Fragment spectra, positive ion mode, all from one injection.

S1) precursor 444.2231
strong (>30%): 149.0235 [C8H5O3+] 150.0267
medium (5-30%): 59.0489 [C3H7O+] 117.0550 [C5H9O3+] 131.0860 [C10H11+] 133.1013 [C10H13+] 135.0810 [C9H11O+] 163.0399 189.0549 [C11H9O3+] 190.0581 193.0492 [C10H9O4+] 193.0858 [C11H13O3+] 194.0533 207.0649 [C11H11O4+] 233.0810 [C13H13O4+] 234.0863 283.0830 323.1164 323.1523 341.0699 342.0695 444.2177 [C21H34NO9+ precursor]
-> Likely formula C21H30O9 ([M+NH4]+, ion C21H34NO9+). RT = 12.4 min

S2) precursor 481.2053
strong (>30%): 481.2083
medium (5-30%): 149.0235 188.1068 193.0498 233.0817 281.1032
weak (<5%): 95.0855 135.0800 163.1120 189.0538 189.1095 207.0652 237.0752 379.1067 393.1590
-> Small ions: 163.1120 C11H15O+, 135.0800 C9H11O+, 95.0855 C7H11+. RT = 10.6 min

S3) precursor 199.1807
strong (>30%): 74.0962 [C4H12N+] 100.0755 [C5H10NO+] 199.1805 [C11H23N2O+ precursor]
medium (5-30%): 83.0854 [C6H11+] 117.1022 [C5H13N2O+] 143.0854 171.0804 171.1168 179.0491 187.0543 193.0649
weak (<5%): 72.0443 128.0627 156.0936 157.0648 157.1012 165.0699 169.0652 174.0468 175.0546 184.0874 189.0699
-> Likely formula C11H22N2O ([M+H]+, ion C11H23N2O+). A better scan would help confirm this. RT = 11.7 min.
Structure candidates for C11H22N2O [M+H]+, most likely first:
3-cyclohexyl-1,1-diethylurea, CCN(CC)C(=O)NC1CCCCC1 (18%)
none of these (82%)

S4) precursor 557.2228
strong (>30%): 149.0234 [C8H5O3+] 193.0496 [C10H9O4+] 295.1177 [C15H19O6+]
medium (5-30%): 89.0597 [C4H9O2+] 143.0342 [C6H7O4+] 189.0547 [C11H9O3+] 227.0530 233.0810 [C13H13O4+] 237.0753 [C12H13O5+] 251.0913 [C13H15O5+] 255.0861 [C12H15O6+] 281.1019 [C14H17O6+] 309.1336 [C16H21O6+] 325.1255 441.1364
weak (<5%): 207.0650 [C11H11O4+] 245.1022 379.1036
-> Likely formula C26H36O13 ([M+H]+, ion C26H37O13+). This ion alone may not settle the call. RT = 12.0 min

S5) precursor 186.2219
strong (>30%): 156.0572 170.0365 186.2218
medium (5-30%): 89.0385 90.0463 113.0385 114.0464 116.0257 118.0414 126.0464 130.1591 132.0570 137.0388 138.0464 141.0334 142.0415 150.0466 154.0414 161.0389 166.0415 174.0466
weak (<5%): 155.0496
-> Composition C12H28N+; not identified further. A better scan would help confirm this. RT = 10.2 min

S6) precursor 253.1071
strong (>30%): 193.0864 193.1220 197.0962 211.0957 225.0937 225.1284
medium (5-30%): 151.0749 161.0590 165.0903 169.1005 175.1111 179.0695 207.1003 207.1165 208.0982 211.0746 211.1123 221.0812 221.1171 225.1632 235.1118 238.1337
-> Neutral losses: CH4O to 221.0812, C2H2O to 211.0957, C2H4O2 to 193.0864. RT = 10.9 min

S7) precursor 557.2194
strong (>30%): 227.0528 [C8H12NaO6+] 255.0842 [C10H16NaO6+] 325.0537 [C12H14NaO9+] 325.1256 [C14H22NaO7+] 343.1356 [C14H24NaO8+] 353.1569 [C16H26NaO7+] 441.1387 557.2227 [C24H38NaO13+ precursor]
medium (5-30%): 95.0853 [C7H11+] 107.0855 [C8H11+] 121.1011 [C9H13+] 129.0522 [C4H10NaO3+] 135.0808 [C9H11O+] 162.0760 165.0912 [C10H13O2+] 166.1230 230.1388 237.0746 318.1550 343.1022 [C15H19O9+] 538.3573 539.3430
-> Likely formula C24H38O13 ([M+Na]+, ion C24H38NaO13+). RT = 11.0 min

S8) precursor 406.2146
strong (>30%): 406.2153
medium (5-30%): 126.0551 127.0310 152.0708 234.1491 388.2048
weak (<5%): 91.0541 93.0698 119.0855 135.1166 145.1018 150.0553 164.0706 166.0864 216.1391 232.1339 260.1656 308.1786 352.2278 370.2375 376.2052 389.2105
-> Formula candidates: C23H33ClNO3+, score 0.09. Neutral losses: H2O to 388.2048, HCl to 370.2375. Small ions: 166.0864 C9H12NO2+, 152.0708 C8H10NO2+, 135.1166 C10H15+, 126.0551 C6H8NO2+, 119.0855 C9H11+, 93.0698 C7H9+, 91.0541 C7H7+. Commonly read as 91.0541 (benzyl or tropylium), though other structures fit. RT = 9.0 min

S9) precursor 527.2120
strong (>30%): 193.0496 [C10H9O4+] 217.0860 [C13H13O3+] 255.0863 [C12H15O6+] 323.1491 [C17H23O6+]
medium (5-30%): 69.0704 [C5H9+] 89.0595 [C4H9O2+] 149.0233 [C8H5O3+] 227.0527 261.1121 [C15H17O4+] 279.1219 [C15H19O5+]
weak (<5%): 133.0291 143.0346 237.0746 281.1013 325.1266 377.1241 527.2108 [C25H35O12+ precursor]
-> Tentative composition C25H35O12+. This ion alone may not settle the call. RT = 12.7 min

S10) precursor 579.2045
strong (>30%): 227.0529 [C8H12NaO6+] 325.1262 [C14H22NaO7+] 463.1218 [C20H24NaO11+]
medium (5-30%): 129.0522 [C4H10NaO3+] 228.0562 326.1310 365.1211 [C16H22NaO8+] 375.1420 [C18H24NaO7+] 393.1526 [C18H26NaO8+] 464.1245 491.1570
weak (<5%): 156.1020 255.0874 267.0862 277.0688 [C12H14NaO6+] 297.0970 330.2467 366.1233 375.0759 376.1456 394.1621 463.0695
-> Likely formula C26H36O13 ([M+Na]+, ion C26H36NaO13+). A better scan would help confirm this. RT = 12.0 min

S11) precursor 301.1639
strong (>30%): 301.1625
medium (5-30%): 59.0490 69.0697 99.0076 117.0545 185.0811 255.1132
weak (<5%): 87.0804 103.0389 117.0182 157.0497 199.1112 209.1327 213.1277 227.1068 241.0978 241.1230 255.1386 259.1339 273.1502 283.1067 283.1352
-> Formula candidates: C15H25O6+, score 0.32. Small ions: 157.0497 C7H9O4+, 117.0545 C5H9O3+, 117.0182 C4H5O4+, 103.0389 C4H7O3+, 99.0076 C4H3O3+, 87.0804 C5H11O+, 69.0697 C5H9+, 59.0490 C3H7O+. RT = 8.9 min

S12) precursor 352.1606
strong (>30%): 159.0655 [C7H11O4+]
medium (5-30%): 117.0551 [C5H9O3+] 320.1519 334.1696
weak (<5%): 245.0919 246.0965 [C10H16NO6+] 246.1154 274.1096 274.1462 275.1144 292.1561 302.1419 306.1724 320.1182
-> Tentative composition C14H26NO9+. A better scan would help confirm this. RT = 9.3 min

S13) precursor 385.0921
strong (>30%): 149.0235 [C8H5O3+]
medium (5-30%): 193.0498 [C10H9O4+] 341.0660 [C18H13O7+] 359.0767 [C18H15O8+] 385.0924 [C20H17O8+ precursor]
weak (<5%): 115.0576 121.0285 175.0392
-> Likely formula C20H16O8 ([M+H]+, ion C20H17O8+). RT = 11.6 min.
Structure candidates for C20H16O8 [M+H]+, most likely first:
O=C1OCCOC(=O)c2ccc(cc2)C(=O)OCCOC(=O)c2ccc1cc2 (45%)
O=C1OCCOC(=O)c2cccc(c2)C(=O)OCCOC(=O)c2cccc1c2 (9%)
O=C1OCCOC(=O)c2ccccc2C(=O)OCCOC(=O)c2ccccc21 (4%)
none of these (42%)

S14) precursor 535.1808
strong (>30%): 227.0528 [C8H12NaO6+]
medium (5-30%): 129.0522 [C4H10NaO3+] 143.0343 [C6H7O4+] 149.0238 [C8H5O3+] 156.1024 157.0492 [C7H9O4+] 193.0494 [C10H9O4+] 281.1028 [C14H17O6+] 322.2557 325.1263 [C14H22NaO7+] 375.1492 [C13H27O12+] 419.0968 473.3522 498.3750
weak (<5%): 123.0807 [C8H11O+] 175.0751 [C11H11O2+]
-> Tentative composition C24H32NaO12+. RT = 12.0 min

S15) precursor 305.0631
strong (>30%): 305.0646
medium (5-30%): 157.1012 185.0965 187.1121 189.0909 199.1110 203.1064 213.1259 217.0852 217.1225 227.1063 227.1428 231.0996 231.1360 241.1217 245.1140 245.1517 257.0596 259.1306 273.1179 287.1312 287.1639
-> Composition C13H14NaO7+; not identified further. This ion alone may not settle the call. RT = 8.9 min

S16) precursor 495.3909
strong (>30%): 100.1121 [C6H14N+] 114.0914 [C6H12NO+] 209.1652 [C12H21N2O+] 213.1965 [C12H25N2O+] 364.2963 [C21H38N3O2+] 477.3807 [C27H49N4O3+] 495.3913 [C27H51N4O4+ precursor]
medium (5-30%): 170.1178 [C9H16NO2+] 196.1698 [C12H22NO+] 226.1921 [C12H24N3O+] 228.1599 [C12H22NO3+] 251.2123 [C15H27N2O+] 252.1955 [C15H26NO2+] 265.1915 [C15H25N2O2+] 268.2388 [C15H30N3O+] 308.2696 [C18H34N3O+] 309.2534 [C18H33N2O2+] 326.2807 [C18H36N3O2+] 365.3022 381.3232 [C21H41N4O2+] 382.3051 478.3839
-> Likely formula C27H50N4O4 ([M+H]+, ion C27H51N4O4+). RT = 9.3 min

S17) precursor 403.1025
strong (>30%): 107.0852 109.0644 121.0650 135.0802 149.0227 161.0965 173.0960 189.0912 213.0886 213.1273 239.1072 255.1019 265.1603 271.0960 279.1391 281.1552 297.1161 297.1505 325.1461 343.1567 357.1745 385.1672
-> Tentative composition C20H19O9+. RT = 11.6 min

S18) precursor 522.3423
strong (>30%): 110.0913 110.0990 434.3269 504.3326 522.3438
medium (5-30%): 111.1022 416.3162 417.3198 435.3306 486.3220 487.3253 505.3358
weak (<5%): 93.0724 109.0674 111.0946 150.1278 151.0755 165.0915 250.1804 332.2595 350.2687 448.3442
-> Tentative composition C29H48NO7+. RT = 9.6 min

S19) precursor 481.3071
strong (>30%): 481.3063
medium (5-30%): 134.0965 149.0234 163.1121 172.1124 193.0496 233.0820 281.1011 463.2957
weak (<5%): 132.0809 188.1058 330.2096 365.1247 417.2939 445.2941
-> Neutral losses: H2O to 463.2957. Small ions: 172.1124 C12H14N+, 163.1121 C11H15O+, 134.0965 C9H12N+, 132.0809 C9H10N+. RT = 10.6 min

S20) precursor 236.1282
strong (>30%): 148.0393 [C8H6NO2+] 149.0233 [C8H5O3+] 218.1177 [C13H16NO2+] 236.1278 [C13H18NO3+ precursor]
medium (5-30%): 71.0855 [C5H11+] 88.1126 [C5H14N+] 168.0574 176.1078 [C11H14NO+] 190.0616 190.1236 192.0572 194.0827 200.0624 204.0663 204.1032 208.0968 [C11H14NO3+] 211.0556 216.0571 218.0808 220.0515 221.0969 224.0628
-> Likely formula C13H17NO3 ([M+H]+, ion C13H18NO3+). Likely class: Benzene and substituted derivatives. A better scan would help confirm this. RT = 8.8 min

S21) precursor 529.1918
strong (>30%): 182.1540 193.0495 [C10H9O4+]
medium (5-30%): 99.0439 [C5H7O2+] 143.0340 [C6H7O4+] 149.0234 [C8H5O3+] 183.1577 195.1616 231.0872 [C10H15O6+] 266.2112 281.1021 [C14H17O6+] 335.0755 [C16H15O8+] 379.1027 [C18H19O9+] 423.1287 [C20H23O10+]
weak (<5%): 237.0752 255.0860
-> Likely formula C24H32O13 ([M+H]+, ion C24H33O13+). RT = 10.6 min

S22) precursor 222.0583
strong (>30%): 190.0324 [C10H8NOS+]
weak (<5%): 148.0218 162.0375 [C9H8NS+ from *CCc1nc2ccccc2s1] 164.0426
-> Likely methyl 3-(1,3-benzothiazol-2-yl)propanoate, COC(=O)CCc1nc2ccccc2s1 (C11H11NO2S, [M+H]+). RT = 12.3 min.
Structure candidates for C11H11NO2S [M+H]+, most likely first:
methyl 3-(1,3-benzothiazol-2-yl)propanoate, COC(=O)CCc1nc2ccccc2s1 (72%)
none of these (28%)

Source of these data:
Source given for the study: environmental samples
Instrument: Q Exactive
Preparation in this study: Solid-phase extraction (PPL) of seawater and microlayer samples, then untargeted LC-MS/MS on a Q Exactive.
Run details: material: total organic matter; extract: solid-phase extraction (PPL); setting: seaspray mesocosm
Study: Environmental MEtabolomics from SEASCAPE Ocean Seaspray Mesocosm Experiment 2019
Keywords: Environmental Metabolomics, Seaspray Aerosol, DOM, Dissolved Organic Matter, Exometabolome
